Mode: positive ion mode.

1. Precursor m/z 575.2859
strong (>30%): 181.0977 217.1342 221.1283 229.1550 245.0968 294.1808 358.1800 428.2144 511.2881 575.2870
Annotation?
Tentatively NC(=O)CCC(NC(=O)C1CCCN1C(=O)C1CCCN1C(=O)C(N)Cc1ccccc1)C(=O)NC(CO)C(=O)O or a related isomer (C27H38N6O8, [M+H]+). Likely class: Polypeptides. A better scan would help confirm this. (p = 0.50). Elutes at 133 s.
Structure candidates for C27H38N6O8 [M+H]+, most likely first: NC(=O)CCC(NC(=O)C1CCCN1C(=O)C1CCCN1C(=O)C(N)Cc1ccccc1)C(=O)NC(CO)C(=O)O 0.50; none of these 0.50
Assigned peaks: 181.0977 C9H13N2O2+; 217.1342 C13H17N2O+; 229.1550 C11H21N2O3+; 245.0968 C18H13O+; 428.2144 C18H30N5O7+; 575.2870 precursor

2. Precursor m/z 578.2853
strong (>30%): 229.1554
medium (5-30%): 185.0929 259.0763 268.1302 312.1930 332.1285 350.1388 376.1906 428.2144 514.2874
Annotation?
Likely formula C24H43N5O9S ([M+H]+, ion C24H44N5O9S+). (p = 0.87). Elutes at 146 s.
Assigned peaks: 185.0929 C8H13N2O3+; 229.1554 C11H21N2O3+; 268.1302 C12H18N3O4+; 312.1930 C15H26N3O4+; 332.1285 C13H22N3O5S+; 350.1388 C13H24N3O6S+; 514.2874 C23H40N5O8+

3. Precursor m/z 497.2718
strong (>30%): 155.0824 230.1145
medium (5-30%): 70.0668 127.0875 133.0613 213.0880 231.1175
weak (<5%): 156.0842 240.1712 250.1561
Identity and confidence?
Tentatively CCC(C)C(NC(=O)C1CCCN1C(=O)CN)C(=O)N1CCCC1C(=O)NC(CC(N)=O)C(=O)O or a related isomer (C22H36N6O7, [M+H]+). Likely class: Polypeptides. (p = 0.52). Elutes at 142 s.
Structure candidates for C22H36N6O7 [M+H]+, most likely first: CCC(C)C(NC(=O)C1CCCN1C(=O)CN)C(=O)N1CCCC1C(=O)NC(CC(N)=O)C(=O)O 0.30; CC(C)CC(NC(=O)C1CCCN1C(=O)CN)C(=O)N1CCCC1C(=O)NC(CC(N)=O)C(=O)O (in silico) 0.10; none of these 0.60
Assigned peaks: 127.0875 C6H11N2O+; 133.0613 C4H9N2O3+; 155.0824 C7H11N2O2+; 230.1145 C9H16N3O4+; 240.1712 C12H22N3O2+; 250.1561 C13H20N3O2+

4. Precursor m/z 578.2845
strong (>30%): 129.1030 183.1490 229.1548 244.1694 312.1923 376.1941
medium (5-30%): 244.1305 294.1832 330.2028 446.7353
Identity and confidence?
No confident match or formula. Elutes at 121 s.

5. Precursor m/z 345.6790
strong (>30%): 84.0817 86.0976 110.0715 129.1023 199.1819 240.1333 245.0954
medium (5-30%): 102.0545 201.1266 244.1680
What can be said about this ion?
By mass alone: 102.0545 C4H8NO2+, 86.0976 C5H12N+, 84.0817 C5H10N+. Elutes at 123 s.

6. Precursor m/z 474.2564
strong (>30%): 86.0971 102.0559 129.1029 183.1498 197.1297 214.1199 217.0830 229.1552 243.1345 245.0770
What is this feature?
Ion formula probably C20H36N5O8+. (p = 0.70). Elutes at 144 s.
Assigned peaks: 86.0971 C5H12N+; 102.0559 C4H8NO2+; 129.1029 C6H13N2O+; 183.1498 C10H19N2O+; 197.1297 C10H17N2O2+; 214.1199 C9H16N3O3+; 217.0830 C8H13N2O5+; 229.1552 C11H21N2O3+; 243.1345 C11H19N2O4+

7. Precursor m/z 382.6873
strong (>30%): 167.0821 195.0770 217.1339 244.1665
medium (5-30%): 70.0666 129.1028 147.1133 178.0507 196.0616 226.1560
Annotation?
By mass alone: 147.1133 C6H15N2O2+, 70.0666 C4H8N+. Elutes at 144 s.

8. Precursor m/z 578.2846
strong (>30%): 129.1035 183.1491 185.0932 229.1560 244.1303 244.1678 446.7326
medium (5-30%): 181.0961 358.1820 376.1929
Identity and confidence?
By mass alone: 129.1035 C6H13N2O+. Elutes at 122 s.

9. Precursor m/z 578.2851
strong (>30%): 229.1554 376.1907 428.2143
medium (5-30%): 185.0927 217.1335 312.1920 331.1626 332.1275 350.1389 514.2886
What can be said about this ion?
Ion formula probably C24H44N5O9S+. (p = 0.73). Elutes at 139 s.
Assigned peaks: 185.0927 C8H13N2O3+; 229.1554 C11H21N2O3+; 312.1920 C15H26N3O4+; 331.1626 C13H23N4O6+; 350.1389 C13H24N3O6S+; 514.2886 C23H40N5O8+

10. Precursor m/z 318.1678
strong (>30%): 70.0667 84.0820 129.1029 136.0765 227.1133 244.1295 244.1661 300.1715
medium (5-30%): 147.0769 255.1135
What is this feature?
By mass alone: 147.0769 C5H11N2O3+, 84.0820 C5H10N+. Elutes at 138 s.

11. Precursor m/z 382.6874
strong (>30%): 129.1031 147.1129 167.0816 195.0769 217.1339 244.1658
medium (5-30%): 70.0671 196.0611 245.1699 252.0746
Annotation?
By mass alone: 147.1129 C6H15N2O2+. Elutes at 130 s.

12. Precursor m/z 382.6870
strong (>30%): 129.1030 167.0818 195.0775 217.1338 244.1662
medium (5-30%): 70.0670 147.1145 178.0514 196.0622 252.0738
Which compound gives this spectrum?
No annotation. Elutes at 131 s.

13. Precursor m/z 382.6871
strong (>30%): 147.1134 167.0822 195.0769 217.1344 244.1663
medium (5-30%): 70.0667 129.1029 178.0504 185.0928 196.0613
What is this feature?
By mass alone: 147.1134 C6H15N2O2+, 70.0667 C4H8N+. Elutes at 148 s.

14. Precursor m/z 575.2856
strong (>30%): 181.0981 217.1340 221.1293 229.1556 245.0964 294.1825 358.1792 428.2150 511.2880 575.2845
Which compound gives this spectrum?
Tentatively NC(=O)CCC(NC(=O)C1CCCN1C(=O)C1CCCN1C(=O)C(N)Cc1ccccc1)C(=O)NC(CO)C(=O)O or a related isomer (C27H38N6O8, [M+H]+). Likely class: Polypeptides. A better scan would help confirm this. (p = 0.52). Elutes at 137 s.
Structure candidates for C27H38N6O8 [M+H]+, most likely first: NC(=O)CCC(NC(=O)C1CCCN1C(=O)C1CCCN1C(=O)C(N)Cc1ccccc1)C(=O)NC(CO)C(=O)O 0.52; none of these 0.48
Assigned peaks: 181.0981 C9H13N2O2+; 217.1340 C13H17N2O+; 221.1293 C12H17N2O2+; 229.1556 C11H21N2O3+; 245.0964 C18H13O+; 294.1825 C15H24N3O3+; 358.1792 C19H24N3O4+; 428.2150 C18H30N5O7+; 575.2845 precursor

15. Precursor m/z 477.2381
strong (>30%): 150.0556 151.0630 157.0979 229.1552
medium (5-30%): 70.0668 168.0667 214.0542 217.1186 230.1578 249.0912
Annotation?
Likely formula C20H36N4O7S ([M+H]+, ion C20H37N4O7S+). (p = 0.86). Elutes at 134 s.
Assigned peaks: 150.0556 C8H8NO2+; 151.0630 C6H7N4O+; 157.0979 C7H13N2O2+; 168.0667 C8H10NO3+; 214.0542 C9H12NO3S+; 217.1186 C9H17N2O4+; 229.1552 C11H21N2O3+

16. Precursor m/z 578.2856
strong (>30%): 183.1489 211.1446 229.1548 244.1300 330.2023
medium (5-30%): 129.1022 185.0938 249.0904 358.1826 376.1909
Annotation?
Not annotated. Elutes at 126 s.

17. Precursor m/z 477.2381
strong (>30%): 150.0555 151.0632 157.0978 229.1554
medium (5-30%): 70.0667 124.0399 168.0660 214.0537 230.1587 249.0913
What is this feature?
Likely formula C20H36N4O7S ([M+H]+, ion C20H37N4O7S+). (p = 0.90). Elutes at 137 s.
Structure candidates for C20H36N4O7S [M+H]+, most likely first: CCC(C)C(NC(=O)C1CCCN1C(=O)C(CCS(C)=O)NC(=O)C(N)C(C)O)C(=O)O (in silico) 0.08; CC(C)CC(NC(=O)C1CCCN1C(=O)C(CCS(C)=O)NC(=O)C(N)C(C)O)C(=O)O (in silico) 0.03; none of these 0.89
Assigned peaks: 70.0667 C4H8N+; 124.0399 C6H6NO2+; 150.0555 C8H8NO2+; 151.0632 C6H7N4O+; 157.0978 C7H13N2O2+; 168.0660 C8H10NO3+; 214.0537 C9H12NO3S+; 229.1554 C11H21N2O3+

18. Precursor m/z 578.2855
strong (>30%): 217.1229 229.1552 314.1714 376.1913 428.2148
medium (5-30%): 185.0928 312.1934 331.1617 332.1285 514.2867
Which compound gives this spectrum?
Ion formula probably C24H44N5O9S+. A better scan would help confirm this. (p = 0.71). Elutes at 143 s.
Assigned peaks: 185.0928 C8H13N2O3+; 217.1229 C14H17O2+; 229.1552 C11H21N2O3+; 312.1934 C15H26N3O4+; 332.1285 C13H22N3O5S+; 376.1913 C16H30N3O5S+; 514.2867 C23H40N5O8+

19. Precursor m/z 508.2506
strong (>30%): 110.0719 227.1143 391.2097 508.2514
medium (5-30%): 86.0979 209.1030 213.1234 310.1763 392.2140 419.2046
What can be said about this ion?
Likely formula C22H33N7O7 ([M+H]+, ion C22H34N7O7+). Likely class: Polypeptides. (p = 0.90). Elutes at 145 s.
Structure candidates for C22H33N7O7 [M+H]+, most likely first: CCC(C)C(NC(=O)CNC(=O)C1CCC(=O)N1)C(=O)NC(Cc1cnc[nH]1)C(=O)NC(C)C(=O)O (in silico) 0.21; none of these 0.79
Assigned peaks: 86.0979 C5H12N+; 110.0719 C5H8N3+; 391.2097 C18H27N6O4+; 419.2046 C19H27N6O5+; 508.2514 precursor

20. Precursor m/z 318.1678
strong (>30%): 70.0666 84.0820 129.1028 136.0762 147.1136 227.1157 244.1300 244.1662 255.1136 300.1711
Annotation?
Ion formula probably C13H24N3O6+. A better scan would help confirm this. (p = 0.58). Elutes at 139 s.
Assigned peaks: 70.0666 C4H8N+; 84.0820 C5H10N+; 129.1028 C6H13N2O+; 136.0762 C8H10NO+; 147.1136 C6H15N2O2+; 227.1157 C11H17NO4+•; 244.1300 C10H18N3O4+; 244.1662 C11H22N3O3+

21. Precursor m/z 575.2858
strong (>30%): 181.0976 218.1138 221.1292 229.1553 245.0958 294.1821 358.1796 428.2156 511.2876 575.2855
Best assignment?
Tentatively NC(=O)CCC(NC(=O)C1CCCN1C(=O)C1CCCN1C(=O)C(N)Cc1ccccc1)C(=O)NC(CO)C(=O)O or a related isomer (C27H38N6O8, [M+H]+). A better scan would help confirm this. (p = 0.50). Elutes at 134 s.
Structure candidates for C27H38N6O8 [M+H]+, most likely first: NC(=O)CCC(NC(=O)C1CCCN1C(=O)C1CCCN1C(=O)C(N)Cc1ccccc1)C(=O)NC(CO)C(=O)O 0.50; none of these 0.50
Assigned peaks: 181.0976 C9H13N2O2+; 218.1138 C8H16N3O4+; 221.1292 C12H17N2O2+; 229.1553 C11H21N2O3+; 294.1821 C15H24N3O3+; 428.2156 C18H30N5O7+; 575.2855 precursor

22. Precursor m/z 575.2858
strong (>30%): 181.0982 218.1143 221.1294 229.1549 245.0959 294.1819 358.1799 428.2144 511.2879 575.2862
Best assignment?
Tentatively NC(=O)CCC(NC(=O)C1CCCN1C(=O)C1CCCN1C(=O)C(N)Cc1ccccc1)C(=O)NC(CO)C(=O)O or a related isomer (C27H38N6O8, [M+H]+). Likely class: Polypeptides. A better scan would help confirm this. (p = 0.52). Elutes at 135 s.
Structure candidates for C27H38N6O8 [M+H]+, most likely first: NC(=O)CCC(NC(=O)C1CCCN1C(=O)C1CCCN1C(=O)C(N)Cc1ccccc1)C(=O)NC(CO)C(=O)O 0.52; none of these 0.48
Assigned peaks: 181.0982 C9H13N2O2+; 218.1143 C8H16N3O4+; 221.1294 C12H17N2O2+; 229.1549 C11H21N2O3+; 294.1819 C15H24N3O3+; 428.2144 C18H30N5O7+; 575.2862 precursor

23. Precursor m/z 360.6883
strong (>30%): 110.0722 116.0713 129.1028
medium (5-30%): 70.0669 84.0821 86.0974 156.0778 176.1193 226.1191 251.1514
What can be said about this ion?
By mass alone: 116.0713 C5H10NO2+, 86.0974 C5H12N+, 84.0821 C5H10N+. Elutes at 134 s.

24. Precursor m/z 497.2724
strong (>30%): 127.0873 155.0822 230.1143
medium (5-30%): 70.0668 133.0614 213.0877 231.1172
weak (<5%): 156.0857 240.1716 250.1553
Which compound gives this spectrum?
Tentatively CCC(C)C(NC(=O)C1CCCN1C(=O)CN)C(=O)N1CCCC1C(=O)NC(CC(N)=O)C(=O)O or a related isomer (C22H36N6O7, [M+H]+). (p = 0.52). Elutes at 143 s.
Structure candidates for C22H36N6O7 [M+H]+, most likely first: CCC(C)C(NC(=O)C1CCCN1C(=O)CN)C(=O)N1CCCC1C(=O)NC(CC(N)=O)C(=O)O 0.30; CC(C)CC(NC(=O)C1CCCN1C(=O)CN)C(=O)N1CCCC1C(=O)NC(CC(N)=O)C(=O)O (in silico) 0.10; none of these 0.60
Assigned peaks: 127.0873 C6H11N2O+; 133.0614 C4H9N2O3+; 155.0822 C7H11N2O2+; 213.0877 C9H13N2O4+; 230.1143 C9H16N3O4+

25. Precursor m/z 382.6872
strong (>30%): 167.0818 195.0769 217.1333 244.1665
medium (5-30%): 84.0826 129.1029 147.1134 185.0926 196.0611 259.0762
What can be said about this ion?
Not annotated. Elutes at 135 s.

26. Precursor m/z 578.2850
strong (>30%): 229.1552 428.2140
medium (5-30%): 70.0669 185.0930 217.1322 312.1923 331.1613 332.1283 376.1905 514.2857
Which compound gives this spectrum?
Ion formula probably C24H44N5O9S+. (p = 0.73). Elutes at 141 s.
Assigned peaks: 185.0930 C8H13N2O3+; 229.1552 C11H21N2O3+; 312.1923 C15H26N3O4+; 332.1283 C13H22N3O5S+

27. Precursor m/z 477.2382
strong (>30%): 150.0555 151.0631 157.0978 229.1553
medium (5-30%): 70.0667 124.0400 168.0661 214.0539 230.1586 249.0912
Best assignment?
Likely formula C20H36N4O7S ([M+H]+, ion C20H37N4O7S+). Likely class: Polypeptides. (p = 0.90). Elutes at 138 s.
Structure candidates for C20H36N4O7S [M+H]+, most likely first: CCC(C)C(NC(=O)C1CCCN1C(=O)C(CCS(C)=O)NC(=O)C(N)C(C)O)C(=O)O (in silico) 0.08; CC(C)CC(NC(=O)C1CCCN1C(=O)C(CCS(C)=O)NC(=O)C(N)C(C)O)C(=O)O (in silico) 0.03; none of these 0.89
Assigned peaks: 70.0667 C4H8N+; 124.0400 C6H6NO2+; 150.0555 C8H8NO2+; 151.0631 C6H7N4O+; 157.0978 C7H13N2O2+; 168.0661 C8H10NO3+; 214.0539 C9H12NO3S+; 229.1553 C11H21N2O3+

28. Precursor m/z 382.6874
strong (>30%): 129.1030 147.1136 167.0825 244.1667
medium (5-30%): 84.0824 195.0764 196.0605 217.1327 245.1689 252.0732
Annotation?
By mass alone: 84.0824 C5H10N+. Elutes at 128 s.

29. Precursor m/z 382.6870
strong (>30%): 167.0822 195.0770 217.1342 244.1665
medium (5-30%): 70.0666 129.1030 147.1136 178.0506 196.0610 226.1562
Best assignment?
By mass alone: 70.0666 C4H8N+. Elutes at 142 s.

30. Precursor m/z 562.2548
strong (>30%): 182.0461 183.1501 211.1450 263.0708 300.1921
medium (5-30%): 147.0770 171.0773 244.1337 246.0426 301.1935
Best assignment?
Ion formula probably C23H40N5O9S+. (p = 0.63). Elutes at 125 s.
Assigned peaks: 147.0770 C5H11N2O3+; 171.0773 C7H11N2O3+; 183.1501 C10H19N2O+; 211.1450 C11H19N2O2+; 244.1337 C15H18NO2+

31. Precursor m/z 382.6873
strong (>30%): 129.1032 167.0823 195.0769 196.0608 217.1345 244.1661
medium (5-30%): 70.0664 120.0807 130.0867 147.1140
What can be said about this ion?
By mass alone: 70.0664 C4H8N+. Elutes at 133 s.

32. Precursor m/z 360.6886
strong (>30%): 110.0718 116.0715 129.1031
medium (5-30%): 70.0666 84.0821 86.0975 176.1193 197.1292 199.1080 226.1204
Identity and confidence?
By mass alone: 116.0715 C5H10NO2+, 86.0975 C5H12N+, 84.0821 C5H10N+, 70.0666 C4H8N+. Elutes at 136 s.

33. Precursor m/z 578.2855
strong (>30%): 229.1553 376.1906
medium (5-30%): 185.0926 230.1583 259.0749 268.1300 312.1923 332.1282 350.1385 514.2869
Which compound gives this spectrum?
Likely formula C24H43N5O9S ([M+H]+, ion C24H44N5O9S+). (p = 0.87). Elutes at 147 s.
Assigned peaks: 185.0926 C8H13N2O3+; 229.1553 C11H21N2O3+; 268.1300 C12H18N3O4+; 312.1923 C15H26N3O4+; 332.1282 C13H22N3O5S+; 514.2869 C23H40N5O8+

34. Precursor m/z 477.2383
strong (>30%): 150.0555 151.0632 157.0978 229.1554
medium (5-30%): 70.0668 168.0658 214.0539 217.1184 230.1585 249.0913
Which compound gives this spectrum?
Likely formula C20H36N4O7S ([M+H]+, ion C20H37N4O7S+). Likely class: Polypeptides. (p = 0.89). Elutes at 135 s.
Structure candidates for C20H36N4O7S [M+H]+, most likely first: CCC(C)C(NC(=O)C1CCCN1C(=O)C(CCS(C)=O)NC(=O)C(N)C(C)O)C(=O)O (in silico) 0.08; CC(C)CC(NC(=O)C1CCCN1C(=O)C(CCS(C)=O)NC(=O)C(N)C(C)O)C(=O)O (in silico) 0.03; none of these 0.89
Assigned peaks: 150.0555 C8H8NO2+; 151.0632 C6H7N4O+; 157.0978 C7H13N2O2+; 168.0658 C8H10NO3+; 214.0539 C9H12NO3S+; 217.1184 C9H17N2O4+; 229.1554 C11H21N2O3+

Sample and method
Organism: Escherichia coli
MS platform: impact HD
Study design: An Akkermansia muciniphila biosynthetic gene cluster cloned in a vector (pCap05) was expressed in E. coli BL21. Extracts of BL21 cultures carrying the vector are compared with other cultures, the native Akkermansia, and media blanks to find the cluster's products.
This injection: genotype: carries pCap05 vector with Akkermansia BGC; strain: BL21; extract: methanol-water (4:1)
Data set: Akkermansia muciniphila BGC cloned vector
